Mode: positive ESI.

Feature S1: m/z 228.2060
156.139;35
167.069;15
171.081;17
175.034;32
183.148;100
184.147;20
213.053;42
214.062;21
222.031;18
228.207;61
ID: Losses from the precursor: C2H7N to 183.148. No confident formula. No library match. Retention 181 s.

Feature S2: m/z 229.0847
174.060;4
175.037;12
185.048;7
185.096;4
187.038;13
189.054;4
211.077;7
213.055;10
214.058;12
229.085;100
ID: Ion formula probably C14H13O3+. Possibly formed in the source. Retention 188 s.

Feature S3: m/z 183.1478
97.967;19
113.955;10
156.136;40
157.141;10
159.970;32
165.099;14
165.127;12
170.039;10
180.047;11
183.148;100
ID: Ion formula C10H19N2O+; adduct and structure open. A better scan would help confirm this. Retention 183 s.

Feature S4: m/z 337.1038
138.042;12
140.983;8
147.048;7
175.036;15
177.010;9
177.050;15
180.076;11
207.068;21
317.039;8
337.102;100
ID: Ion formula probably C20H17O5+. A better scan would help confirm this. Retention 190 s.

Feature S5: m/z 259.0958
201.056;4
205.042;6
206.060;5
213.055;11 (C13H9O3+ (loss of C2H6O))
215.074;4
217.050;12 (C12H9O4+ (loss of C3H6))
227.052;4
229.046;31 (C13H9O4+ (loss of C2H6))
243.104;5
259.095;100 (C15H15O4+ (precursor))
ID: C15H15O4+; most likely C15H14O4 as [M+H]+. No structure assigned. Estimated probability 0.71. Retention 185 s.

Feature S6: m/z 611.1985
85.028;13 (C4H5O2+)
129.053;9 (C6H9O3+)
177.053;12 (C10H9O3+)
219.102;100 (C13H15O3+)
220.104;16
237.112;12 (C13H17O4+)
301.070;53 (C16H13O6+)
302.077;9
303.083;65 (C16H15O6+)
304.089;17
ID: [M+H]+ of C28H34O15; a weak lead is Hesperidin, COc1ccc(C2CC(=O)c3c(O)cc(OC4OC(COC5OC(C)C(O)C(O)C5O)C(O)C(O)C4O)cc3O2)cc1O or something close to it. Class: Flavonoids. A better scan would help confirm this. Estimated probability 0.51. Retention 179 s.
Possible structures for C28H34O15 [M+H]+ (probability): Hesperidin, COc1ccc(C2CC(=O)c3c(O)cc(OC4OC(COC5OC(C)C(O)C(O)C5O)C(O)C(O)C4O)cc3O2)cc1O, p=0.19 | Clematin, COc1cc(C2CC(=O)c3c(O)cc(OC4OC(COC5OC(C)C(O)C(O)C5O)C(O)C(O)C4O)cc3O2)ccc1O, p=0.04 | COc1cc(O)cc(C2CC(=O)c3c(O)cc(OC4OC(CO)C(O)C(O)C4OC4OC(C)C(O)C(O)C4O)cc3O2)c1, p=0.03 | none of these, p=0.74

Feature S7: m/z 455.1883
121.101;3 (C9H13+)
191.142;2
309.134;3 (C16H21O6+ (loss of C4H11NaO4))
351.140;7
369.150;68
370.154;13
371.156;3
434.172;3
434.670;5
455.187;100 (C20H32NaO10+ (precursor))
ID: Ion formula probably C20H32NaO10+. Estimated probability 0.69. Retention 191 s.

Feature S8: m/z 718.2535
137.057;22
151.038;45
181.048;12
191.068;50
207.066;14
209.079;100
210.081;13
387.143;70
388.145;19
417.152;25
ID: Formula candidates: C29H45NNaO18+ (score 0.08, explains 90%). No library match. Retention 194 s.

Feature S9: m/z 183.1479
85.064;4 (C5H9O+ (loss of C5H10N2))
112.149;2
150.025;2
156.138;68 (C9H18NO+ (loss of HCN))
157.141;10
158.144;2
160.044;2
161.968;2
177.954;2
183.148;100 (C10H19N2O+ (precursor))
ID: C10H19N2O+; most likely C10H18N2O as [M+H]+. No structure assigned. A better scan would help confirm this. Estimated probability 0.85. Retention 179 s.

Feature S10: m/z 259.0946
98.060;4
189.054;7 (C11H9O3+ (loss of C4H6O))
198.914;4
201.049;4
205.050;15 (C11H9O4+ (loss of C4H6))
217.048;8 (C12H9O4+ (loss of C3H6))
227.070;8 (C14H11O3+ (loss of CH4O))
229.048;28 (C13H9O4+ (loss of C2H6))
234.942;7
259.097;100 (C15H15O4+ (precursor))
ID: Ion formula probably C15H15O4+. Estimated probability 0.68. Retention 187 s.

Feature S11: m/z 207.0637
75.025;6
119.048;28 (C8H7O+ (loss of C3H4O3))
147.044;36 (C9H7O2+ coumaroyl acylium)
175.039;61 (C10H7O3+ (loss of CH4O))
176.043;9
179.067;6
182.969;5
192.043;8
195.019;5
207.064;100 (C11H11O4+ (precursor))
ID: Likely Sinapic acid, COc1cc(C=CC(=O)O)cc(OC)c1O (C11H12O5, [M+H-H2O]+). Class: Cinnamic acids and derivatives. A better scan would help confirm this. Estimated probability 0.78. Retention 186 s.
Possible structures for C11H12O5 [M+H-H2O]+ (probability): Sinapic acid, COc1cc(C=CC(=O)O)cc(OC)c1O, p=0.78 | none of these, p=0.22

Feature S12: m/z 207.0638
119.013;8
119.047;21 (C8H7O+ (loss of C3H4O3))
120.952;9
135.116;8
147.043;26 (C9H7O2+ coumaroyl acylium)
157.039;15
164.049;9
171.038;9
175.037;85 (C10H7O3+ (loss of CH4O))
207.062;100 (C11H11O4+ (precursor))
ID: Likely Sinapic acid, COc1cc(C=CC(=O)O)cc(OC)c1O (C11H12O5, [M+H-H2O]+). Class: Cinnamic acids and derivatives. A better scan would help confirm this. Estimated probability 0.77. Retention 194 s.
Possible structures for C11H12O5 [M+H-H2O]+ (probability): Sinapic acid, COc1cc(C=CC(=O)O)cc(OC)c1O, p=0.77 | none of these, p=0.23

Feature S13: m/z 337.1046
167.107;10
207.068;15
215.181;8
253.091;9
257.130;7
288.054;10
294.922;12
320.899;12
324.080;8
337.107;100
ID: Ion formula probably C20H17O5+. A better scan would help confirm this. Retention 207 s.

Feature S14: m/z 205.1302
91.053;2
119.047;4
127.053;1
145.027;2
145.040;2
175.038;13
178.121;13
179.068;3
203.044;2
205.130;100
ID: Ion formula probably C10H18N2NaO+. A better scan would help confirm this. Retention 182 s.

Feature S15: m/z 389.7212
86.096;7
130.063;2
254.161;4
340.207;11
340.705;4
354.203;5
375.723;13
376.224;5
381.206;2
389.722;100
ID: Small ions: 86.096 C5H12N+. Possible markers: 86.096 (leucine or isoleucine immonium). No confident formula. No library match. Retention 183 s.

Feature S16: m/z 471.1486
119.047;23 (C8H7O+)
137.059;18 (C8H9O2+)
140.046;17
175.037;36 (C10H7O3+)
177.054;76 (C10H9O3+)
205.051;33
207.063;50 (C11H11O4+)
223.058;47 (C11H11O5+)
369.117;18 (C17H21O9+ (loss of C4H6O3))
471.145;100 (C21H27O12+ (precursor))
ID: Ion formula probably C21H27O12+. Estimated probability 0.57. Retention 199 s.

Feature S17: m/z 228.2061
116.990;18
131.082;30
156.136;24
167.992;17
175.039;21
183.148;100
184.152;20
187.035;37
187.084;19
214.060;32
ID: Losses from the precursor: C2H7N to 183.148. No confident formula. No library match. Retention 182 s.

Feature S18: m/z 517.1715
143.067;31
168.063;21
187.110;24 (C13H15O+)
201.053;23 (C12H9O3+)
207.064;42 (C11H11O4+)
233.114;41 (C14H17O3+)
337.103;34 (C20H17O5+ (loss of C6H12O6))
355.116;100 (C20H19O6+ (loss of C6H10O5))
499.164;21
517.176;23
ID: Ion formula probably C26H29O11+. Estimated probability 0.82. Retention 210 s.

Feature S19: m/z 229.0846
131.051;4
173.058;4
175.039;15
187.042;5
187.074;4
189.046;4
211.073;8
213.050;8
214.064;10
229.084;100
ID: Ion formula C14H13O3+; adduct and structure open. A better scan would help confirm this. Retention 187 s.

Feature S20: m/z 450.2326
93.069;11 (C7H9+)
119.084;11 (C9H11+)
121.100;54 (C9H13+)
149.096;30 (C10H13O+)
167.106;33 (C10H15O2+)
293.138;16
311.147;100
312.150;10
369.150;16 (C18H25O8+ (loss of C2H11NO2))
434.172;15
ID: C20H36NO10+; most likely C20H32O10 as [M+NH4]+. No structure assigned. Estimated probability 0.96. Retention 192 s.
Possible structures for C20H32O10 [M+NH4]+ (probability): C=CC(C)(O)CCC=C(C)C(=O)OCC1OC(OC(C)(C)C(=O)O)C(O)C(O)C1O, p=0.21 | none of these, p=0.79

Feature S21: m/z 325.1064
201.054;12 (C12H9O3+ (loss of C7H8O2))
222.064;8
233.058;7 (C16H9O2+ (loss of C3H8O3))
250.065;8
265.084;15 (C17H13O3+ (loss of C2H4O2))
292.073;7
293.080;14 (C18H13O4+ (loss of CH4O))
297.110;12 (C18H17O4+ (loss of CO))
307.091;16
325.105;100 (C19H17O5+ (precursor))
ID: Ion formula probably C19H17O5+. A better scan would help confirm this. Estimated probability 0.88. Retention 212 s.

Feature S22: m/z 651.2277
137.058;46 (C8H9O2+)
175.038;18 (C10H7O3+)
177.052;18 (C10H9O3+)
207.063;53 (C11H11O4+)
347.075;100 (C17H15O8+)
348.075;15
367.115;14 (C21H19O6+)
385.126;35 (C21H21O7+)
471.148;68 (C21H27O12+ (loss of C10H12O3))
648.200;15
ID: Ion formula probably C31H39O15+. Estimated probability 0.60. Retention 192 s.
Possible structures for C31H38O15 [M+H]+ (probability): COc1cc(C2Oc3c(OC)cc(C=CC(=O)OCC4OC(OC(C)(C)C(=O)O)C(O)C(O)C4O)cc3C2CO)cc(OC)c1O (in silico), p=0.10 | none of these, p=0.90

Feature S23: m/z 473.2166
95.047;23 (C6H7O+)
133.063;14 (C9H9O+)
161.059;35 (C10H9O2+)
207.062;16 (C11H11O4+)
369.207;26
413.192;15 (C24H29O6+ (loss of C2H4O2))
427.213;28
455.200;27 (C26H31O7+ (loss of H2O))
456.208;15
473.216;100 (C26H33O8+ (precursor))
ID: Ion formula probably C26H33O8+. Estimated probability 0.61. Retention 187 s.
Possible structures for C26H32O8 [M+H]+ (probability): CC1(C)OC2CC(=O)OCC23C1CC(O)C1(C)C3CCC2(C)C(c3ccoc3)OC(=O)C3OC321, p=0.15 | Isoobacunoic acid, CC1(C)OC(CC(=O)O)C2(C)C1CC(=O)C1(C)C2CCC2(C)C(c3ccoc3)OC(=O)C3OC321, p=0.05 | none of these, p=0.80

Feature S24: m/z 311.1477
119.079;10
121.101;32 (C9H13+ (loss of C7H10O6))
122.107;12
149.095;100 (C10H13O+ (loss of C6H10O5))
167.104;27 (C10H15O2+ (loss of C6H8O4))
207.062;11
279.101;13
293.139;27 (C16H21O5+ (loss of H2O))
309.276;13
311.147;29 (C16H23O6+ (precursor))
ID: Ion formula probably C16H23O6+. Estimated probability 0.61. Retention 194 s.

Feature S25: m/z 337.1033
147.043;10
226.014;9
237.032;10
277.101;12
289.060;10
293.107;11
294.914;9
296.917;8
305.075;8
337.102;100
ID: Ion formula probably C18H18NaO5+. Another ion of the same compound would help confirm this. Retention 204 s.

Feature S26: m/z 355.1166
137.059;55 (C8H9O2+)
194.073;17
201.052;30 (C12H9O3+ (loss of C8H10O3))
207.060;19
227.039;17
234.066;18
277.086;16 (C18H13O3+ (loss of C2H6O3))
305.078;40 (C19H13O4+ (loss of CH6O2))
337.104;100 (C20H17O5+ (loss of H2O))
355.121;20
ID: Ion formula probably C20H19O6+. Estimated probability 0.83. Retention 214 s.

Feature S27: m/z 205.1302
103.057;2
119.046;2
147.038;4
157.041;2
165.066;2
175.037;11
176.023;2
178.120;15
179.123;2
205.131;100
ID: Ion formula probably C10H18N2NaO+. Retention 180 s.

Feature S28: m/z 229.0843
119.087;5
158.071;4
159.043;6 (C10H7O2+ (loss of C4H6O))
175.037;7 (C10H7O3+ (loss of C4H6))
185.061;6
187.038;9 (C11H7O3+ (loss of C3H6))
187.060;4
213.052;12 (C13H9O3+ (loss of CH4))
214.062;11
229.085;100 (C14H13O3+ (precursor))
ID: Ion formula C14H13O3+; adduct and structure open. A better scan would help confirm this. Estimated probability 0.93. Retention 185 s.
Possible structures for C14H12O3 [M+H]+ (probability): angenomalin, C=C(C)C1Cc2c(ccc3ccc(=O)oc23)O1, p=0.09 | Seselin, CC1(C)C=Cc2c(ccc3ccc(=O)oc23)O1, p=0.08 | 2-prop-1-en-2-yl-2,3-dihydrofuro[2,3-g]chromen-6-one, C=C(C)C1Cc2cc3oc(=O)ccc3cc2O1, p=0.06 | none of these, p=0.77

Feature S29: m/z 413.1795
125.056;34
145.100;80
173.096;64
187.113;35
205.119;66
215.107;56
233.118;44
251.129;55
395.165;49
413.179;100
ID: Ion formula C20H29O9+; adduct and structure open. A better scan would help confirm this. Retention 213 s.

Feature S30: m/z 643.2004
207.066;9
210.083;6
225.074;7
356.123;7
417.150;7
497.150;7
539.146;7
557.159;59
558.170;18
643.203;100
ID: No confident formula. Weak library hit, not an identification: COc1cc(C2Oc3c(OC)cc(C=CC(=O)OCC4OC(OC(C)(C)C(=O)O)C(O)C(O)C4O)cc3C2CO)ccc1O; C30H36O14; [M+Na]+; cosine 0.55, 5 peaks. Retention 215 s.

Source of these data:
Source: Citrus sinensis
MS platform: maXis 4G
Preparation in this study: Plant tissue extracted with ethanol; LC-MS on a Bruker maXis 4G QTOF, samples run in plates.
Material: Roots
Hlb disease rating: 3
Genotype: rootstock: Swingle
Strain: Valencia
Project: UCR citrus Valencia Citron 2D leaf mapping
